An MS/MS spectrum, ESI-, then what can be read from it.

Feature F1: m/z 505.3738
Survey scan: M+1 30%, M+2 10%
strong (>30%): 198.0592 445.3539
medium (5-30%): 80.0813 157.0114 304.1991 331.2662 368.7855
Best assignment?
Best ion formula, uncertain: C27H53O8-. This scan alone may not settle the call. RT 11.2 min. Energy setting: 30.

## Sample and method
Source: Homo sapiens
Instrument: Thermo Q Exactive Plus Orbitrap
Material: jejunum lumen supernatant
Time: time point 1
Method: CSH, negative mode
Sample: factor: Time point 1
Data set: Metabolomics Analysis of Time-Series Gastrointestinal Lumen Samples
